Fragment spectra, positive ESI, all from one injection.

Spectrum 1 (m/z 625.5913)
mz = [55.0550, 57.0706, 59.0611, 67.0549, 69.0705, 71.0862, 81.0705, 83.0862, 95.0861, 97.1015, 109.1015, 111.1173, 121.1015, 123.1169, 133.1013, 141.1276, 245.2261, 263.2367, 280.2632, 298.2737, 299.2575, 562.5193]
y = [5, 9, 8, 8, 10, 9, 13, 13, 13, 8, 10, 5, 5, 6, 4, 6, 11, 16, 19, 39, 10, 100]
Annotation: Small ions: 141.1276 C9H17O+, 123.1169 C9H15+, 121.1015 C9H13+, 109.1015 C8H13+, 97.1015 C7H13+, 95.0861 C7H11+, 83.0862 C6H11+, 81.0705 C6H9+, 71.0862 C5H11+, 69.0705 C5H9+, 67.0549 C5H7+, 59.0611 C2H7N2+, 57.0706 C4H9+. No confident formula. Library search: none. Energy setting: 30.

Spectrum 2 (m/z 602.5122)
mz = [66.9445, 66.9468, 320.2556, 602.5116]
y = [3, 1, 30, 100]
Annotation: Tentative composition C36H69NNaO4+. This ion alone may not settle the call. Energy setting: 30.

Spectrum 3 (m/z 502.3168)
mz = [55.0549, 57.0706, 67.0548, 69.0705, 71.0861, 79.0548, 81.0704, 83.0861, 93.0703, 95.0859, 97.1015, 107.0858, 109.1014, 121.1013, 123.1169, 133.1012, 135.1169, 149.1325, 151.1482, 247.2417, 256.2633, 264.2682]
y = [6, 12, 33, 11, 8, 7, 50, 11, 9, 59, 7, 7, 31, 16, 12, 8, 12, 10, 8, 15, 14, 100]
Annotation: Ion formula C29H44NO6+; adduct and structure open. This scan alone may not settle the call. Energy setting: 30.
Fragment ions: 55.0549 = C4H7+; 57.0706 = C4H9+; 67.0548 = C5H7+; 69.0705 = C5H9+; 71.0861 = C5H11+; 79.0548 = C6H7+; 81.0704 = C6H9+; 83.0861 = C6H11+; 93.0703 = C7H9+; 95.0859 = C7H11+; 97.1015 = C7H13+; 107.0858 = C8H11+; 109.1014 = C8H13+; 121.1013 = C9H13+; 123.1169 = C9H15+; 133.1012 = C10H13+; 135.1169 = C10H15+; 149.1325 = C11H17+; 151.1482 = C11H19+
